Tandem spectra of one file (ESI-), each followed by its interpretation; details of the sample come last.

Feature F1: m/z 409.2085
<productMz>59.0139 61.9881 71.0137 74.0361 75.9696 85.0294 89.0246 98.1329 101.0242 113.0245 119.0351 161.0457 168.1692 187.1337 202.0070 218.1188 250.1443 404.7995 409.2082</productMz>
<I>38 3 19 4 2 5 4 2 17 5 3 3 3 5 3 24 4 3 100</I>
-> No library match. Formula candidates: C19H29N4O6- (score 0.16, explains 82%). Low-mass fragments fit 161.0457 C6H9O5-, 119.0351 C4H7O4-, 113.0245 C5H5O3-, 101.0242 C4H5O3-, 89.0246 C3H5O3-, 85.0294 C4H5O2-, 71.0137 C3H3O2-, 59.0139 C2H3O2-. CE 27.5.

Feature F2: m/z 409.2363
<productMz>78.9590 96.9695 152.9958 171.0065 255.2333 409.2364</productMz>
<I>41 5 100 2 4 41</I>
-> Likely the lipid LPA 16:0 (C19H39O7P, [M-H]-). Estimated probability 0.84. CE 27.5.
Assigned peaks: m/z 78.9590 O3P-; m/z 96.9695 H2O4P-; m/z 152.9958 C3H6O5P-; m/z 409.2364 C19H38O7P- (precursor)

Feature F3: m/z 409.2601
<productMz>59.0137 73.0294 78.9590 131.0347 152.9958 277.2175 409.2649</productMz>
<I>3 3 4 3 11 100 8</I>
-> C23H37O6-; most likely C23H38O6 as [M-H]-. No structure assigned. Estimated probability 0.85. CE 27.5.
Assigned peaks: m/z 277.2175 C18H29O2-; m/z 409.2649 C23H37O6- (precursor)

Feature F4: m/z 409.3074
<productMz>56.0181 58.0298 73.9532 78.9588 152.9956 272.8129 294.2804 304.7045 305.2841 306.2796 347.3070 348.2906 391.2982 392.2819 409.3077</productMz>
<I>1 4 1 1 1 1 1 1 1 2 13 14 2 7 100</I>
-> Tentatively the lipid FA 18:1 amide of glutamine (C23H42N2O4, [M-H]-). Estimated probability 0.53. CE 27.5.
Assigned peaks: m/z 58.0298 C2H4NO-; m/z 294.2804 C19H36NO-; m/z 306.2796 C20H36NO-; m/z 347.3070 C22H39N2O- (loss of CH2O3); m/z 348.2906 C22H38NO2- (loss of CH3NO2); m/z 391.2982 C23H39N2O3- (loss of H2O); m/z 392.2819 C23H38NO4- (loss of NH3); m/z 409.3077 C23H41N2O4- (precursor)

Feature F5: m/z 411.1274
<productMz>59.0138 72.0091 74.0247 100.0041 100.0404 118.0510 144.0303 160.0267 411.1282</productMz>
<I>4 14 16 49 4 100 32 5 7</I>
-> [M-H]- of C15H20N6O8, probably N6-Threonylcarbamoyladenosine, CC(O)C(NC(=O)Nc1ncnc2c1ncn2C1OC(CO)C(O)C1O)C(=O)O. Class: Purine nucleosides. Estimated probability 0.86. CE 27.5.
Assigned peaks: m/z 72.0091 C2H2NO2-; m/z 74.0247 C2H4NO2- glycinate; m/z 100.0041 C3H2NO3-; m/z 118.0510 C4H8NO3- (*NC(C(=O)O)C(C)O); m/z 144.0303 C5H6NO4- (*C(=O)NC(C(=O)O)C(C)O); m/z 411.1282 C15H19N6O8- (precursor)
Ranked candidates for C15H20N6O8 [M-H]-: 0.86 N6-Threonylcarbamoyladenosine, CC(O)C(NC(=O)Nc1ncnc2c1ncn2C1OC(CO)C(O)C1O)C(=O)O; 0.14 other

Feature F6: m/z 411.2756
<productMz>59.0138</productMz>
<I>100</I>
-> C23H39O6-; most likely C23H40O6 as [M-H]-. No structure assigned. Estimated probability 0.73. CE 27.5.
Assigned peaks: m/z 59.0138 C2H3O2-

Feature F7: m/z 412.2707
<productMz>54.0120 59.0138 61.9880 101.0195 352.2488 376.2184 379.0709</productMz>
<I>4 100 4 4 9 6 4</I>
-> C22H38NO6-; most likely C22H39NO6 as [M-H]-. No structure assigned. Estimated probability 0.78. CE 27.5.
Assigned peaks: m/z 59.0138 C2H3O2-; m/z 352.2488 C20H34NO4- (loss of C2H4O2)

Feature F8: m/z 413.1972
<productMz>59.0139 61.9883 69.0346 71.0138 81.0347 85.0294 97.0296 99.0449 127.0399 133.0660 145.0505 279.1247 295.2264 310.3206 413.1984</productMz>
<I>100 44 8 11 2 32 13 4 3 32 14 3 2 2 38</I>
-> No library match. No formula scored well. Low-mass fragments fit 97.0296 C5H5O2-, 85.0294 C4H5O2-, 71.0138 C3H3O2-, 69.0346 C4H5O-, 59.0139 C2H3O2-. CE 27.5.

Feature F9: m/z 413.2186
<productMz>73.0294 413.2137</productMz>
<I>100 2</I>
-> Ion formula probably C21H33O8-. Estimated probability 0.81. CE 27.5.
Assigned peaks: m/z 73.0294 C3H5O2-

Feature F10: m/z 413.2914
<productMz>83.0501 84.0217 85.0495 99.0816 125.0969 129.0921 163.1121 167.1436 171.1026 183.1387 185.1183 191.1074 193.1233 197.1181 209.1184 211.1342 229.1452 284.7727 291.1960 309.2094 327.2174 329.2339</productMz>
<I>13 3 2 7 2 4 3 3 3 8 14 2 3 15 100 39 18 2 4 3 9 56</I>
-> C23H41O6-; most likely C23H42O6 as [M-H]-. No structure assigned. Estimated probability 0.75. CE 27.5.
Assigned peaks: m/z 83.0501 C5H7O-; m/z 99.0816 C6H11O-; m/z 129.0921 C7H13O2-; m/z 183.1387 C11H19O2-; m/z 185.1183 C10H17O3-; m/z 197.1181 C11H17O3-; m/z 209.1184 C12H17O3-; m/z 211.1342 C12H19O3-; m/z 229.1452 C12H21O4-; m/z 327.2174 C18H31O5- (loss of C5H10O); m/z 329.2339 C18H33O5- (loss of C5H8O)

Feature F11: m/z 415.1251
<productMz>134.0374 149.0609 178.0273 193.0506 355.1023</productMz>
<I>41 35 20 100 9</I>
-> Tentatively COc1cc(C=CC(=O)O)ccc1OC1OC(CO)C(O)C(O)C1O or a related isomer (C16H20O9, [M+CH3COO]-). Class: Organooxygen compounds. Estimated probability 0.51. CE 27.5.
Assigned peaks: m/z 134.0374 C8H6O2-•; m/z 149.0609 C9H9O2-; m/z 178.0273 C9H6O4-•; m/z 193.0506 C10H9O4-
Ranked candidates for C16H20O9 [M+CH3COO]-: 0.13 COc1cc(C=CC(=O)O)ccc1OC1OC(CO)C(O)C(O)C1O; 0.03 COc1ccc(C=CC(=O)O)cc1OC1OC(CO)C(O)C(O)C1O; 0.84 other

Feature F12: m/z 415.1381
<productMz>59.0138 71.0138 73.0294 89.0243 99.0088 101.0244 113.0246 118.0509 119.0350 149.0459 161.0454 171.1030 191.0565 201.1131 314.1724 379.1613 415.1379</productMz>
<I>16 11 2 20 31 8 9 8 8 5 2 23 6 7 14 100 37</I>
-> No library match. No formula scored well. Mass differences fit HCl to 379.1613. Low-mass fragments fit 171.1030 C9H15O3-, 118.0509 C4H8NO3-, 113.0246 C5H5O3-, 101.0244 C4H5O3-, 99.0088 C4H3O3-, 89.0243 C3H5O3-, 71.0138 C3H3O2-, 59.0138 C2H3O2-. Possible markers: 89.0243 (lactate). CE 27.5.

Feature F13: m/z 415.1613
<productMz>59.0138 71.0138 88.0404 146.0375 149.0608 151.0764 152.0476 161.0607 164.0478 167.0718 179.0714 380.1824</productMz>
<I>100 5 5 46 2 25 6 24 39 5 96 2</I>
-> Tentatively COc1cc(C=CCO)ccc1OC(CO)COC1OC(CO)C(O)C(O)C1O or a related isomer (C19H28O10, [M-H]-). Estimated probability 0.52. CE 27.5.
Assigned peaks: m/z 59.0138 C2H3O2-; m/z 71.0138 C3H3O2-; m/z 146.0375 C9H6O2-•; m/z 151.0764 C9H11O2-; m/z 161.0607 C10H9O2-; m/z 164.0478 C9H8O3-•; m/z 167.0718 C9H11O3-; m/z 179.0714 C10H11O3-
Ranked candidates for C19H28O10 [M-H]-: 0.32 COc1cc(C=CCO)ccc1OC(CO)COC1OC(CO)C(O)C(O)C1O; 0.68 other

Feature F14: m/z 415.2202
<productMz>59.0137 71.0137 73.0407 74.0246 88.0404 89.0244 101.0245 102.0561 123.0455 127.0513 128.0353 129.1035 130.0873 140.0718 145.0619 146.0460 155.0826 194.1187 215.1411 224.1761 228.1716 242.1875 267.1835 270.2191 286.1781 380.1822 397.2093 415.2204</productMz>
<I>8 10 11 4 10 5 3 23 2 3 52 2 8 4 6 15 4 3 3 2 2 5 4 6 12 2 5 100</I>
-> Ion formula probably C18H31N4O7-. Estimated probability 0.58. CE 27.5.
Assigned peaks: m/z 59.0137 C2H3O2-; m/z 71.0137 C3H3O2-; m/z 73.0407 C2H5N2O-; m/z 74.0246 C2H4NO2-; m/z 88.0404 C3H6NO2-; m/z 89.0244 C3H5O3-; m/z 101.0245 C4H5O3-; m/z 102.0561 C4H8NO2-; m/z 127.0513 C5H7N2O2-; m/z 128.0353 C5H6NO3-; m/z 130.0873 C6H12NO2-; m/z 140.0718 C7H10NO2-; m/z 145.0619 C5H9N2O3-; m/z 146.0460 C5H8NO4-; m/z 155.0826 C7H11N2O2-; m/z 194.1187 C11H16NO2-; m/z 215.1411 C10H19N2O3-; m/z 242.1875 C12H24N3O2-; m/z 267.1835 C13H23N4O2-; m/z 270.2191 C14H28N3O2-; m/z 286.1781 C13H24N3O4-; m/z 397.2093 C18H29N4O6- (loss of H2O); m/z 415.2204 C18H31N4O7- (precursor)

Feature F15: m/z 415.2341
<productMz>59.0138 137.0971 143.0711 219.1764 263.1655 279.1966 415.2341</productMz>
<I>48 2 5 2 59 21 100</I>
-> C21H35O8-; most likely C20H34O6 as [M+HCOO]-. No structure assigned. Estimated probability 0.81. CE 27.5.
Assigned peaks: m/z 59.0138 C2H3O2-; m/z 143.0711 C7H11O3-; m/z 263.1655 C16H23O3-; m/z 279.1966 C17H27O3-; m/z 415.2341 C21H35O8- (precursor)

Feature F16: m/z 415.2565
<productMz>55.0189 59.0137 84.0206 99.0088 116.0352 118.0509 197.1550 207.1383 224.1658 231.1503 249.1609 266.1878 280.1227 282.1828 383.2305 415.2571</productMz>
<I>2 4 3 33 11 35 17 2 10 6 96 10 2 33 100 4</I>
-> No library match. Formula candidates: C19H35N4O6- (score 0.69, explains 92%). If right, neutral C19H36N4O6, [M-H]-. If C19H35N4O6-: peaks explained: 383.2305 C18H31N4O5-, 282.1828 C14H24N3O3-, 266.1878 C14H24N3O2-, 249.1609 C14H21N2O2-, 224.1658 C13H22NO2-, 197.1550 C12H21O2-, 118.0509 C4H8NO3-, 116.0352 C4H6NO3-, 99.0088 C4H3O3-. Mass differences fit CH4O to 383.2305. CE 27.5.

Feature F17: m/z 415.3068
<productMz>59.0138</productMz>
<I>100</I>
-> Ion formula probably C23H43O6-. Estimated probability 0.85. CE 27.5.
Assigned peaks: m/z 59.0138 C2H3O2-

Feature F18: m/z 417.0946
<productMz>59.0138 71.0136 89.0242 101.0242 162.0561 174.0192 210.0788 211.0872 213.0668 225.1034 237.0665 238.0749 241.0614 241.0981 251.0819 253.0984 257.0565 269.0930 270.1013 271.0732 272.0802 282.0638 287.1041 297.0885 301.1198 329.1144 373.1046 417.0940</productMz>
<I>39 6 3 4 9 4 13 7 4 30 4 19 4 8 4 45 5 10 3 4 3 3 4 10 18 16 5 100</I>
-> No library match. Formula candidates: C19H17N2O9- (score 0.20, explains 88%). Mass differences fit CO2 to 373.1046. Low-mass fragments fit 101.0242 C4H5O3-, 89.0242 C3H5O3-, 71.0136 C3H3O2-, 59.0138 C2H3O2-. CE 27.5.

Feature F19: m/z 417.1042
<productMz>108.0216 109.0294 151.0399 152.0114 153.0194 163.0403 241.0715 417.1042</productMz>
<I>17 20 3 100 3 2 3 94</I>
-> Tentatively O=C(O)c1cc(OC2OCC(O)C(O)C2OC2OCC(O)(CO)C2O)ccc1O or a related isomer (C17H22O12, [M-H]-). Class: Organooxygen compounds. Estimated probability 0.52. CE 27.5.
Assigned peaks: m/z 108.0216 C6H4O2-•; m/z 109.0294 C6H5O2-; m/z 152.0114 C7H4O4-•; m/z 417.1042 C17H21O12- (precursor)
Ranked candidates for C17H22O12 [M-H]-: 0.30 O=C(O)c1cc(OC2OCC(O)C(O)C2OC2OCC(O)(CO)C2O)ccc1O; 0.70 other

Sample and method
Study organism: Astragalus membranaceus
Mass spectrometer: Q Exactive
Study: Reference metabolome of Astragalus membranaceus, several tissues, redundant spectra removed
